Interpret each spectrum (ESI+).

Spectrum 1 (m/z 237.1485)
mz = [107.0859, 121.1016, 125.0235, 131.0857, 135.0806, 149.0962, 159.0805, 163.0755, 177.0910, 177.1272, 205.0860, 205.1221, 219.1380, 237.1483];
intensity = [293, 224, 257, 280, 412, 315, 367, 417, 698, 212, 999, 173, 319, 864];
label = ["C8H11+", "C9H13+", "C6H5O3+", "C10H11+", "C9H11O+", "C10H13O+ (C4H8O2 lost)", "C11H11O+ (C3H10O2 lost)", "C10H11O2+ (C4H10O lost)", "C11H13O2+ (C3H8O lost)", "C12H17O+ (C2H4O2 lost)", "", "C13H17O2+ (CH4O lost)", "C14H19O2+ (H2O lost)", "precursor"]
Annotation: The ion is C14H21O3+. Retention time: 8.4 min.

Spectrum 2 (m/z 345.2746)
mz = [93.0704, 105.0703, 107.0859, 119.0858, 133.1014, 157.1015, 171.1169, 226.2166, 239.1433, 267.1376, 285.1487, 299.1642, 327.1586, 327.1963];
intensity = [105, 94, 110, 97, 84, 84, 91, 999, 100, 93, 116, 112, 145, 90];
label = ["C7H9+", "C8H9+", "C8H11+", "C9H11+", "", "C12H13+", "C13H15+", "C14H28NO+", "", "", "", "", "", ""]
Annotation: Tentatively CCCCCCCCCCCC(=O)NCCN(CCO)CC(=O)O or a related isomer (C18H36N2O4, [M+H]+). Retention time: 8.4 min.
Ranked candidates for C18H36N2O4 [M+H]+: 35% CCCCCCCCCCCC(=O)NCCN(CCO)CC(=O)O | 65% other

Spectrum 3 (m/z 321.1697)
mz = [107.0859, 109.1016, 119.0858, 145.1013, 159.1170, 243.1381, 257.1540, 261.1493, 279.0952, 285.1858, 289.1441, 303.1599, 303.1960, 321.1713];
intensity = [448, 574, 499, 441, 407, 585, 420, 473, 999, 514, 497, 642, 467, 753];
label = ["C8H11+", "C8H13+", "C9H11+", "", "C12H15+", "C16H19O2+ (C2H6O3 lost)", "C17H21O2+ (CH2O2 + H2O lost)", "C16H21O3+ (C2H4O2 lost)", "", "", "C17H21O4+ (CH4O lost)", "C18H23O4+ (H2O lost)", "", "precursor"]
Annotation: Ion C18H25O5+, likely [M+H]+ of C18H24O5; structure open. Retention time: 8.4 min.

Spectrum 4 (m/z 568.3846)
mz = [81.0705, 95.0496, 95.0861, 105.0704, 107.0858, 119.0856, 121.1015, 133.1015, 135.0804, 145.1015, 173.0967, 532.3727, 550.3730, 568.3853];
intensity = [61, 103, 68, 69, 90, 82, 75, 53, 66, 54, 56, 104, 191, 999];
label = ["C6H9+", "C6H7O+", "C7H11+", "C8H9+", "C8H11+", "C9H11+", "C9H13+", "", "C9H11O+", "", "C12H13O+", "", "C31H52NO7+ (H2O lost)", "precursor"]
Annotation: Best ion formula, uncertain: C31H54NO8+. Retention time: 8.5 min.

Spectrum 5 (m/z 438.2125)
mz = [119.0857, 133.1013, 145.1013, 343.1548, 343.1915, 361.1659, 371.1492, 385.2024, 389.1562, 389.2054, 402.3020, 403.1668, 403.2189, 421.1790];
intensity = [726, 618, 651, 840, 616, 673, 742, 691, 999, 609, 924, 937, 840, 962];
label = ["C9H11+", "", "", "C20H23O5+ (C2H9NO3 lost)", "C21H27O4+ (CH5NO4 lost)", "C20H25O6+ (C2H7NO2 lost)", "C21H23O6+ (CH9NO2 lost)", "", "", "", "", "", "", ""]
Annotation: Ion C22H32NO8+, likely [M+NH4]+ of C22H28O8; structure open. Retention time: 8.5 min.

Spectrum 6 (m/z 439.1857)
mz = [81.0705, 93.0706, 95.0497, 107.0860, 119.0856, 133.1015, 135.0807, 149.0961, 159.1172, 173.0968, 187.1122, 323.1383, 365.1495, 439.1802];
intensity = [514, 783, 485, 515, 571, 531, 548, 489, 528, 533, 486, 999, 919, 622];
label = ["C6H9+", "C7H9+", "C6H7O+", "C8H11+", "C9H11+", "", "C9H11O+", "C10H13O+", "C12H15+", "C12H13O+", "C13H15O+", "", "C21H21N2O4+ (C3H6O2 lost)", ""]
Annotation: Ion C24H27N2O6+, likely [M+H]+ of C24H26N2O6; structure open. A better scan would help confirm this. Retention time: 8.5 min.

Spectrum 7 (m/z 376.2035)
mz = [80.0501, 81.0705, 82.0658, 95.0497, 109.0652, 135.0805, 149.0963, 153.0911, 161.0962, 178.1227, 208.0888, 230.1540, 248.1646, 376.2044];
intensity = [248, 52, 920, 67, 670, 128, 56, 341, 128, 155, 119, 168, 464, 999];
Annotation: Small ions: 149.0963 C10H13O+, 135.0805 C9H11O+, 109.0652 C7H9O+, 95.0497 C6H7O+, 82.0658 C5H8N+, 81.0705 C6H9+, 80.0501 C5H6N+. Ranked ion formulas (unconfirmed): C22H31ClNO2+, score 0.47. Retention time: 8.5 min.

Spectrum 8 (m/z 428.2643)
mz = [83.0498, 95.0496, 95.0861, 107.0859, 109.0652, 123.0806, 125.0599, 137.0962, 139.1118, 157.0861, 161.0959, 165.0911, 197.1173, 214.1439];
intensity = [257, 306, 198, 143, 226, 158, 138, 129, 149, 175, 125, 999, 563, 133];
label = ["C5H7O+", "C6H7O+", "C7H11+", "C8H11+", "C7H9O+", "C8H11O+", "C7H9O2+", "C9H13O+", "C9H15O+", "C8H13O3+", "C11H13O+", "C10H13O2+", "C11H17O3+", "C11H20NO3+"]
Annotation: Ion C22H38NO7+, likely [M+H]+ of C22H37NO7; structure open. Retention time: 8.5 min.

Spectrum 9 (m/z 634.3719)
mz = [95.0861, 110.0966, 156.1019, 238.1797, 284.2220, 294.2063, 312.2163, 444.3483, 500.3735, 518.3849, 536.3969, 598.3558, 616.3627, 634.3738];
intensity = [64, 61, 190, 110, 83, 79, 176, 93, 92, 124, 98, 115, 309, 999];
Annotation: Precursor loses H2O to 616.3627, H3PO4 to 536.3969. Small ions: 156.1019 C8H14NO2+, 110.0966 C7H12N+, 95.0861 C7H11+. Retention time: 8.5 min.

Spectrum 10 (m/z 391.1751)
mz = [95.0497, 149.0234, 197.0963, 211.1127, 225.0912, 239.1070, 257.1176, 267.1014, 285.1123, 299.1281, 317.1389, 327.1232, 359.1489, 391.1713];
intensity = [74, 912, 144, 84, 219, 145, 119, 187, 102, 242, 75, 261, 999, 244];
label = ["C6H7O+", "C8H5O3+", "C14H13O+", "C15H15O+", "C15H13O2+", "C16H15O2+", "C16H17O3+", "", "C17H17O4+", "C18H19O4+ (C3H8O3 lost)", "C18H21O5+ (C3H6O2 lost)", "C19H19O5+ (C2H8O2 lost)", "C20H23O6+ (CH4O lost)", ""]
Annotation: Ion C21H27O7+, likely [M+H]+ of C21H26O7; structure open. Retention time: 8.5 min.

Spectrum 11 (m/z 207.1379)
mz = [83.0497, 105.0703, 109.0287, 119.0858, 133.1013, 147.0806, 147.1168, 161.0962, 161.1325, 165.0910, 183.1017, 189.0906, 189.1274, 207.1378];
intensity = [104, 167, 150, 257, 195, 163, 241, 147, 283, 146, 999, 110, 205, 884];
label = ["C5H7O+", "C8H9+", "C6H5O2+ (C7H14 lost)", "C9H11+ (C4H8O2 lost)", "", "C10H11O+ (C3H8O lost)", "C11H15+ (C2H4O2 lost)", "C11H13O+ (C2H6O lost)", "C12H17+ (CH2O2 lost)", "C10H13O2+ (C3H6 lost)", "", "", "C13H17O+ (H2O lost)", "precursor"]
Annotation: The ion is C13H19O2+. Retention time: 8.5 min.

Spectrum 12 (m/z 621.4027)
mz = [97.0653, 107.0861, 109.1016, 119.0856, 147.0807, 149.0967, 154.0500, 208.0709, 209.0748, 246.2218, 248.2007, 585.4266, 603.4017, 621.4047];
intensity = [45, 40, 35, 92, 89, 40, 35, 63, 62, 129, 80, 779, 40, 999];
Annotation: Precursor loses HCl to 585.4266. Small ions: 149.0967 C10H13O+, 119.0856 C9H11+, 107.0861 C8H11+, 97.0653 C6H9O+. Retention time: 8.6 min.

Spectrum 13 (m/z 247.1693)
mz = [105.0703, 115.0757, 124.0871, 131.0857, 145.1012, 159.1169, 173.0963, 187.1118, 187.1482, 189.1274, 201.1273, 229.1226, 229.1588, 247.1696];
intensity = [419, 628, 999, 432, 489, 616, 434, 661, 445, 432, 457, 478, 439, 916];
label = ["C8H9+", "C6H11O2+", "", "C10H11+", "", "C12H15+ (C4H8O2 lost)", "C12H13O+ (C4H10O lost)", "C13H15O+ (C3H8O lost)", "C14H19+ (C2H4O2 lost)", "C13H17O+ (C3H6O lost)", "C14H17O+ (C2H6O lost)", "", "C16H21O+ (H2O lost)", "precursor"]
Annotation: The ion is C16H23O2+. Retention time: 8.6 min.

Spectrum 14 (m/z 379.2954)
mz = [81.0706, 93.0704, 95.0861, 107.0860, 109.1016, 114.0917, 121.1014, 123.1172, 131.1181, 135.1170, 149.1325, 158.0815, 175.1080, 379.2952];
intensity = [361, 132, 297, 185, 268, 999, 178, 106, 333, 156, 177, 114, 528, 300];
label = ["C6H9+", "C7H9+", "C7H11+", "C8H11+", "C8H13+", "C6H12NO+", "C9H13+", "C9H15+", "C6H15N2O+", "C10H15+", "C11H17+", "C7H12NO3+", "C7H15N2O3+", "precursor"]
Annotation: Ion C22H39N2O3+, likely [M+H]+ of C22H38N2O3; structure open. Retention time: 8.6 min.

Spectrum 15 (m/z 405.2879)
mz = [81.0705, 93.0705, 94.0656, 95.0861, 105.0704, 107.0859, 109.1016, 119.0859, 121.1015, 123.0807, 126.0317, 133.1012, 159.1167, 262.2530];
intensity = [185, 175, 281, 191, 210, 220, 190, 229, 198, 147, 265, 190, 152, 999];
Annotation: Small ions: 159.1167 C12H15+, 123.0807 C8H11O+, 121.1015 C9H13+, 119.0859 C9H11+, 109.1016 C8H13+, 107.0859 C8H11+, 105.0704 C8H9+, 95.0861 C7H11+, 94.0656 C6H8N+, 93.0705 C7H9+, 81.0705 C6H9+. Retention time: 8.7 min.

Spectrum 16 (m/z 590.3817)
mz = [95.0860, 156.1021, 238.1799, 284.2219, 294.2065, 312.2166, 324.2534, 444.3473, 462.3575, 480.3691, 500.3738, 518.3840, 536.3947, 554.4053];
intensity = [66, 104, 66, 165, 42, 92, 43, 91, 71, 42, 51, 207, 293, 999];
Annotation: Precursor loses HCl to 554.4053. Small ions: 156.1021 C8H14NO2+, 95.0860 C7H11+. Retention time: 8.7 min.

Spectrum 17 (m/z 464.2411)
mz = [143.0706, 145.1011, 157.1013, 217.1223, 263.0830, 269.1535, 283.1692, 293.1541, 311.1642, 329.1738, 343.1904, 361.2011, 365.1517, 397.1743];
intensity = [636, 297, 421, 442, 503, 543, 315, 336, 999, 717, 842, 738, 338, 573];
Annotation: Small ions: 157.1013 C12H13+, 143.0706 C7H11O3+. Retention time: 8.7 min.

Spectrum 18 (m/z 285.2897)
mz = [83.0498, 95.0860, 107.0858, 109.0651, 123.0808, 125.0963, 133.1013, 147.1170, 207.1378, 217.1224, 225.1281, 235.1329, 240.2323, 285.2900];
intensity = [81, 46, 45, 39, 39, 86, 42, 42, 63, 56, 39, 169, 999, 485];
label = ["C5H7O+", "C7H11+", "C8H11+", "", "", "C8H13O+", "", "C11H15+", "", "", "", "", "C15H30NO+ (C2H7N lost)", "precursor"]
Annotation: Tentatively N-[3-(Dimethylamino)propyl]dodecanamide, CCCCCCCCCCCC(=O)NCCCN(C)C or a related isomer (C17H36N2O, [M+H]+). A better scan would help confirm this. Retention time: 8.7 min.
Ranked candidates for C17H36N2O [M+H]+: 57% N-[3-(Dimethylamino)propyl]dodecanamide, CCCCCCCCCCCC(=O)NCCCN(C)C | 43% other

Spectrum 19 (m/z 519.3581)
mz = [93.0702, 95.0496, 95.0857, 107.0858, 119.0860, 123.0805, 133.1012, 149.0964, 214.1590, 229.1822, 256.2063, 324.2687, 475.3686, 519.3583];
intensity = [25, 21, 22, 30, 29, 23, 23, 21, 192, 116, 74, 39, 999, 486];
label = ["", "", "", "", "", "", "", "", "C15H20N+", "C16H23N+•", "C18H26N+", "", "C32H47N2O+ (CO2 lost)", "precursor"]
Annotation: Ion C33H47N2O3+, likely [M+H]+ of C33H46N2O3; structure open. Retention time: 8.7 min.

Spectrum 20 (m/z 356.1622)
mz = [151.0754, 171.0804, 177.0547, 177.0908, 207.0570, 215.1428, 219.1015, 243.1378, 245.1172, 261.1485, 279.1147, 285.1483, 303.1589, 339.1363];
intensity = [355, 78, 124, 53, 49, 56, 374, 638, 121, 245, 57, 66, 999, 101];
label = ["C9H11O2+", "C12H11O+", "C10H9O3+", "C11H13O2+", "C12H12ClO+", "C15H19O+", "C13H15O3+", "C16H19O2+", "C15H17O3+", "C16H21O3+ (C2H6ClNO lost)", "C16H20ClO2+ (C2H7NO2 lost)", "", "", "C18H24ClO4+ (NH3 lost)"]
Annotation: Best ion formula, uncertain: C18H27ClNO4+. Retention time: 8.8 min.

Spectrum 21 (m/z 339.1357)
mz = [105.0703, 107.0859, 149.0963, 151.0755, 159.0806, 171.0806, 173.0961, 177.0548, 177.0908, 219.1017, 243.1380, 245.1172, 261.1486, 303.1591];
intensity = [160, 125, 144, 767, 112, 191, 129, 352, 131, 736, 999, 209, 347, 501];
label = ["C8H9+", "C8H11+", "C10H13O+", "C9H11O2+", "C11H11O+", "C12H11O+", "C12H13O+", "C10H9O3+", "C11H13O2+", "C13H15O3+", "C16H19O2+ (C2H5ClO2 lost)", "C15H17O3+ (C3H7ClO lost)", "C16H21O3+ (C2H3ClO lost)", "C18H23O4+ (HCl lost)"]
Annotation: Best ion formula, uncertain: C18H24ClO4+. Another ion of the same compound would help confirm this. Retention time: 8.8 min.

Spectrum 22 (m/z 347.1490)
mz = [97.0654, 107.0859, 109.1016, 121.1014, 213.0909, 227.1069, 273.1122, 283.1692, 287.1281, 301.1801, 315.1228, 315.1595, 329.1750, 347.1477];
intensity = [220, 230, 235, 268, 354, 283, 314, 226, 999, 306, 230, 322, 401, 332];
label = ["C6H9O+", "C8H11+", "C8H13+", "C9H13+", "C14H13O2+", "C15H15O2+", "C16H17O4+ (C3H6O2 lost)", "", "C17H19O4+ (C2H4O2 lost)", "", "C18H19O5+ (CH4O lost)", "", "", "precursor"]
Annotation: Best ion formula, uncertain: C19H23O6+. A better scan would help confirm this. Retention time: 8.8 min.

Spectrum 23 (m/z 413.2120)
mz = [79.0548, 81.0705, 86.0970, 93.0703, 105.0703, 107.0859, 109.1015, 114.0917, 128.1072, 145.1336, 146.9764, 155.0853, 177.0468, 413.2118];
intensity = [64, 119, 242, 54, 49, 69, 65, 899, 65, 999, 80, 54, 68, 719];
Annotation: Small ions: 145.1336 C7H17N2O+, 128.1072 C7H14NO+, 114.0917 C6H12NO+, 109.1015 C8H13+, 107.0859 C8H11+, 93.0703 C7H9+, 86.0970 C5H12N+, 81.0705 C6H9+, 79.0548 C6H7+. Commonly read as 86.0970 (leucine or isoleucine immonium), though other structures fit. Retention time: 8.8 min.

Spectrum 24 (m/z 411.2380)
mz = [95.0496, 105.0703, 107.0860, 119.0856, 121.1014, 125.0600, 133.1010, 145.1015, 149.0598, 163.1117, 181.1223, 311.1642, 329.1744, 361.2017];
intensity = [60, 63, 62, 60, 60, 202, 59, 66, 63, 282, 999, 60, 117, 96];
label = ["C6H7O+", "C8H9+", "C8H11+", "C9H11+", "C9H13+", "C7H9O2+", "", "", "C9H9O2+", "C11H15O+", "C11H17O2+", "C20H23O3+", "C20H25O4+ (C2H10O3 lost)", "C21H29O5+ (CH6O2 lost)"]
Annotation: Ion C22H35O7+, likely [M+H]+ of C22H34O7; structure open. Retention time: 8.8 min.

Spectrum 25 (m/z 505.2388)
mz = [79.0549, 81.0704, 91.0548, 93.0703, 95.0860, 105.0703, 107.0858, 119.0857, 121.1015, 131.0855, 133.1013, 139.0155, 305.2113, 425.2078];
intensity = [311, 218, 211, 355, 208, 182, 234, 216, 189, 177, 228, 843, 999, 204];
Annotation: Small ions: 131.0855 C10H11+, 121.1015 C9H13+, 119.0857 C9H11+, 107.0858 C8H11+, 105.0703 C8H9+, 95.0860 C7H11+, 93.0703 C7H9+, 91.0548 C7H7+, 81.0704 C6H9+, 79.0549 C6H7+. Commonly read as 91.0548 (benzyl or tropylium), though other structures fit. Retention time: 8.8 min.

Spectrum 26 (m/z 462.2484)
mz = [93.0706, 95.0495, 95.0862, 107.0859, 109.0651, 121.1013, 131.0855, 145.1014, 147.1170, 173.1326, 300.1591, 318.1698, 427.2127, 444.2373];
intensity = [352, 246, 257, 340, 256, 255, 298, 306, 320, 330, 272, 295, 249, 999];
label = ["C7H9+", "C6H7O+", "C7H11+", "C8H11+", "C7H9O+", "C9H13+", "C10H11+", "", "C11H15+", "C13H17+", "C18H22NO3+", "C18H24NO4+", "C25H31O6+ (H2O + NH3 lost)", ""]
Annotation: The ion is C25H36NO7+. Retention time: 8.9 min.

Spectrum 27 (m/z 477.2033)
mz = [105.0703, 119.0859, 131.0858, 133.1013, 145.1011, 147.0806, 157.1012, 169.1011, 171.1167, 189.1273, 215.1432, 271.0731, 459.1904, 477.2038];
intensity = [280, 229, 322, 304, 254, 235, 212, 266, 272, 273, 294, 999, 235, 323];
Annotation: Ranked ion formulas (unconfirmed): C25H34O7P+, score 0.84. The first would be C25H33O7P as [M+H]+. Assuming C25H34O7P+: fragment formulas: 271.0731 C12H16O5P+, 215.1432 C15H19O+, 189.1273 C13H17O+, 171.1167 C13H15+, 169.1011 C13H13+, 157.1012 C12H13+, 147.0806 C10H11O+, 131.0858 C10H11+, 119.0859 C9H11+, 105.0703 C8H9+. Retention time: 8.9 min.

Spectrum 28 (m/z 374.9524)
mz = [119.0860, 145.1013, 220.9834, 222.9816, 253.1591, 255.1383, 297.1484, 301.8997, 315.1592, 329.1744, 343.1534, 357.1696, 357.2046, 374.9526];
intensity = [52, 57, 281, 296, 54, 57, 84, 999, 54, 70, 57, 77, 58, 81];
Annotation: Small ions: 119.0860 C9H11+. Retention time: 8.9 min.

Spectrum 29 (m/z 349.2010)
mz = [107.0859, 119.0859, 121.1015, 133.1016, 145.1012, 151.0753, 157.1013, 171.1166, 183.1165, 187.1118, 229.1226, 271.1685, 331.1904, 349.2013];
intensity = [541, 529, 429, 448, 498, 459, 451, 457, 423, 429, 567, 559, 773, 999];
label = ["C8H11+", "C9H11+", "C9H13+", "", "", "C9H11O2+", "C12H13+", "C13H15+", "C14H15+", "C13H15O+", "C15H17O2+", "", "C20H27O4+ (H2O lost)", "precursor"]
Annotation: Ion C20H29O5+, likely [M+H]+ of C20H28O5; structure open. Retention time: 9.0 min.

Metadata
Source given for the study: environmental samples
MS platform: Q Exactive
Preparation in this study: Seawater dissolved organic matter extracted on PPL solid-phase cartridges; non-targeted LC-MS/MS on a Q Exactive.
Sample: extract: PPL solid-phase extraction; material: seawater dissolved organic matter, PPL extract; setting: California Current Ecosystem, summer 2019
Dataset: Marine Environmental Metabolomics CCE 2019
